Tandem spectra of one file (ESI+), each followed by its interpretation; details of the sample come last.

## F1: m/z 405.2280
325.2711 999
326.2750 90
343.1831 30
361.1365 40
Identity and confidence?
C18H38NaO6S+; most likely C18H38O6S as [M+Na]+. No structure assigned. RT = 19.3 min

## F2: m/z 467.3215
57.0707 39
59.0499 155 C3H7O+
89.0601 70 C4H9O2+
91.0548 56 C7H7+
101.0601 999 C5H9O2+
117.0913 37
133.0865 38
161.1328 39
197.0301 62 C5H9O8+
211.0459 91 C6H11O8+
225.0616 130 C7H13O8+
239.0772 75 C8H15O8+
248.9569 37
312.1748 36
323.1709 250 C14H27O8+
324.1763 38
341.1823 36
348.1957 58
359.1935 63
419.1227 76
What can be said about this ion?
C23H47O9+; most likely C23H46O9 as [M+H]+. No structure assigned. RT = 19.2 min.
Ranked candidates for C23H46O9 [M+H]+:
  CC(=O)OC(C)COC(C)COC(C)COC(C)COC(C)COC(C)COC(C)CO (in silico): 0.10
  CC(=O)OCC(C)OCC(C)OCC(C)OCC(C)OCC(C)OCC(C)OCC(C)O (in silico): 0.04
  none of these: 0.86

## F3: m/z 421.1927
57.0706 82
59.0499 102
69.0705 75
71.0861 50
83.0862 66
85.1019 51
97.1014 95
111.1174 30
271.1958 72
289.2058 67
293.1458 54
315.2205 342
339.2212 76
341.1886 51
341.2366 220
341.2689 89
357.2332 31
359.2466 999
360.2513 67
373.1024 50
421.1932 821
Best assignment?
Losses from the precursor: SO3 to 341.2366. By mass alone: 97.1014 C7H13+, 85.1019 C6H13+, 83.0862 C6H11+, 69.0705 C5H9+. No formula scored well. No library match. RT = 19.2 min

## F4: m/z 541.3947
57.0343 86 C3H5O+
59.0499 999 C3H7O+
66.9681 87
89.0602 46 C4H9O2+
101.0601 245 C5H9O2+
104.1073 36
115.0756 38
117.0912 205 C6H13O2+
259.2064 40 C18H27O+
326.1328 77
327.1309 91
481.1349 33
Which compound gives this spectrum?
Tentatively PPG (9), CC(O)COC(C)COC(C)COC(C)COC(C)COC(C)COC(C)COC(C)COC(C)CO (C27H56O10, [M+H]+). Likely class: Organooxygen compounds. RT = 19.1 min.
Ranked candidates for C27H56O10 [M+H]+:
  PPG (9), CC(O)COC(C)COC(C)COC(C)COC(C)COC(C)COC(C)COC(C)COC(C)CO: 0.70
  none of these: 0.30

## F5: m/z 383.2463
57.0342 43 C3H5O+
57.0706 182 C4H9+
59.0499 565 C3H7O+
71.0862 155 C5H11+
85.1017 97 C6H13+
89.0603 420 C4H9O2+
101.0599 80 C5H9O2+
107.0706 999 C4H11O3+
115.0758 63 C6H11O2+
117.0913 220 C6H13O2+
142.9385 158
274.8708 109
342.7975 46
Annotation?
C18H39O6S+; most likely C18H38O6S as [M+H]+. No structure assigned. This ion alone may not settle the call. RT = 19.2 min

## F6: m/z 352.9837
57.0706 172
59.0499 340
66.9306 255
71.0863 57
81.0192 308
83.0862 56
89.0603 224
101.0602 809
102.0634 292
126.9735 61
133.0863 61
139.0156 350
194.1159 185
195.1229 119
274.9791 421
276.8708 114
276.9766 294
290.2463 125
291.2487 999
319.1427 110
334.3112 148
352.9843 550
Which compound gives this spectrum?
By mass alone: 133.0863 C6H13O3+, 101.0602 C5H9O2+, 89.0603 C4H9O2+, 83.0862 C6H11+. No formula scored well. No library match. RT = 19.3 min

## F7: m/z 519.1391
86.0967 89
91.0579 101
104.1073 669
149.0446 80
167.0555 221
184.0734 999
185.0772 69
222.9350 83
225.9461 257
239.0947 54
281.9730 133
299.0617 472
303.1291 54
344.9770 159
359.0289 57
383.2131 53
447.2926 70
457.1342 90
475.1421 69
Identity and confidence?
Likely siloxane background ion. RT = 19.2 min

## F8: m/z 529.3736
57.0342 45 C3H5O+
57.0708 253 C4H9+
59.0499 523 C3H7O+
64.0662 35
71.0861 396 C5H11+
85.1016 218 C6H13+
87.0447 299 C4H7O2+
89.0602 999
99.0817 36
117.0913 137 C6H13O2+
121.0655 270 C8H9O+
124.9269 37
133.0859 340
147.0806 48 C10H11O+
165.0913 144 C10H13O2+
177.1124 51
213.0693 40
247.2059 238 C17H27O+
270.8761 75
291.2317 74
333.1521 64
479.1823 37
Identity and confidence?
[M+H]+ of C29H52O8; a weak lead is CCCCCCCCCc1ccc(OCCOCCOCCOCCOCCOCCOCCO)cc1 or something close to it. Likely class: Phenol ethers. RT = 19.2 min.
Ranked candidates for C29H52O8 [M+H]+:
  CCCCCCCCCc1ccc(OCCOCCOCCOCCOCCOCCOCCO)cc1: 0.43
  CCCCCCC(C)(C)c1ccc(OCCOCCOCCOCCOCCOCCOCCO)cc1: 0.05
  CCCCCCCCCc1ccccc1OCCOCCOCCOCCOCCOCCOCCO: 0.03
  none of these: 0.49

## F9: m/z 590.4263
57.0707 150 C4H9+
71.0862 332 C5H11+
81.0850 30
85.1017 222 C6H13+
87.0446 114 C4H7O2+
89.0602 999
121.0651 164 C8H9O+
133.0859 569
139.0155 47
165.0912 107 C10H13O2+
177.1118 32
209.1172 38
247.2048 229
291.2312 293
343.7782 30
497.1065 51
551.0793 35
Which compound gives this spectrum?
[M+NH4]+ of C31H56O9; a weak lead is CCCCCCCCCc1ccc(OCCOCCOCCOCCOCCOCCOCCOCCO)cc1 or something close to it. Likely class: Phenol ethers. RT = 19.3 min.
Ranked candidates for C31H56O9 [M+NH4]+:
  CCCCCCCCCc1ccc(OCCOCCOCCOCCOCCOCCOCCOCCO)cc1: 0.42
  CCCCCCC(C)(C)c1ccc(OCCOCCOCCOCCOCCOCCOCCOCCO)cc1: 0.07
  CCC(C)CCC(CC)c1ccc(OCCOCCOCCOCCOCCOCCOCCOCCO)cc1: 0.03
  none of these: 0.48

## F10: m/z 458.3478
57.0706 190 C4H9+
59.0498 76 C3H7O+
71.0862 348 C5H11+
85.1016 277 C6H13+
87.0444 40
89.0602 999
121.0651 407 C8H9O+
129.0526 70
133.0858 658
147.0805 46 C10H11O+
165.0907 395 C10H13O2+
177.1127 35
209.1172 206 C12H17O3+
247.2060 130 C17H27O+
291.2322 182
315.1783 269
359.1668 238
391.8373 41
415.2274 52
417.2167 123
449.1662 75
458.3518 149 precursor
What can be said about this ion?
[M+NH4]+ of C25H44O6; a weak lead is CCCCCCCCCc1ccc(OCCOCCOCCOCCOCCO)cc1 or something close to it. Likely class: Benzene and substituted derivatives. RT = 19.3 min.
Ranked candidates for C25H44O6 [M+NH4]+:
  CCCCCCCCCc1ccc(OCCOCCOCCOCCOCCO)cc1: 0.17
  CCCCCCC(C)(C)c1ccc(OCCOCCOCCOCCOCCO)cc1: 0.13
  none of these: 0.70

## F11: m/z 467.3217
57.0707 52 C4H9+
59.0500 161 C3H7O+
89.0600 58 C4H9O2+
91.0548 37
101.0601 999 C5H9O2+
105.0702 41 C8H9+
161.1332 33
197.0310 60
211.0456 105 C6H11O8+
225.0616 81 C7H13O8+
234.9405 32
239.0776 68 C8H15O8+
248.9567 32
262.9717 32
312.1761 38
323.1712 233 C14H27O8+
348.1963 56
359.1936 44
419.1248 65
Identity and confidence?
C23H47O9+; most likely C23H46O9 as [M+H]+. No structure assigned. RT = 19.3 min.
Ranked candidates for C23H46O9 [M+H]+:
  CC(=O)OC(C)COC(C)COC(C)COC(C)COC(C)COC(C)COC(C)CO (in silico): 0.10
  CC(=O)OCC(C)OCC(C)OCC(C)OCC(C)OCC(C)OCC(C)OCC(C)O (in silico): 0.04
  none of these: 0.86

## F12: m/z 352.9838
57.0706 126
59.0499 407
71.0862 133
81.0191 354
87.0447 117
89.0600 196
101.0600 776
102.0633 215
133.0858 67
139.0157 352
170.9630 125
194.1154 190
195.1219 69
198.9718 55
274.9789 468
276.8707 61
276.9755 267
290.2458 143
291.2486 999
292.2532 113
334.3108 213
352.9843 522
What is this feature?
By mass alone: 101.0600 C5H9O2+, 89.0600 C4H9O2+, 87.0447 C4H7O2+, 71.0862 C5H11+. No formula scored well. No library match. RT = 19.1 min

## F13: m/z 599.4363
57.0342 42 C3H5O+
57.0706 32
59.0499 999 C3H7O+
89.0602 110 C4H9O2+
101.0600 261 C5H9O2+
117.0912 255 C6H13O2+
383.2125 39
475.1379 84
537.1409 31
Annotation?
[M+H]+ of C30H62O11; a weak lead is CC(O)COC(C)COC(C)COC(C)COC(C)COCC(C)OCC(C)OCC(C)OCC(C)OCC(C)O or something close to it. Likely class: Organooxygen compounds. RT = 19.1 min.
Ranked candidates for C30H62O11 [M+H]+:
  PPG (10), CC(O)COC(C)COC(C)COC(C)COC(C)COC(C)COC(C)COC(C)COC(C)COC(C)CO: 0.30
  CC(O)COC(C)COC(C)COC(C)COC(C)COCC(C)OCC(C)OCC(C)OCC(C)OCC(C)O: 0.13
  none of these: 0.57

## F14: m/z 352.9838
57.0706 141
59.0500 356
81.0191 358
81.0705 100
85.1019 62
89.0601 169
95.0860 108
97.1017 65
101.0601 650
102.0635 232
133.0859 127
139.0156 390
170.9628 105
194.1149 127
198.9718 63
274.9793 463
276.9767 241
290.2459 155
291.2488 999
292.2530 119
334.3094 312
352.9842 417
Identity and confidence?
By mass alone: 133.0859 C6H13O3+, 101.0601 C5H9O2+, 97.1017 C7H13+, 95.0860 C7H11+, 89.0601 C4H9O2+, 85.1019 C6H13+, 81.0705 C6H9+. No formula scored well. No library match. RT = 19.2 min

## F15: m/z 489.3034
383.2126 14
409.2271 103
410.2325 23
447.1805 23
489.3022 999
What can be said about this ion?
Composition C23H46NaO9+; not identified further. This ion alone may not settle the call. RT = 19.3 min

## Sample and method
Organism or sample type: Bathymodiolus brooksi
MS platform: Q Exactive
Preparation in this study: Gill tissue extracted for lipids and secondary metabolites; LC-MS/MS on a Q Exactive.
Material: gill tissue
Dataset: Bathymodiolus comp
Tags: metabolomics
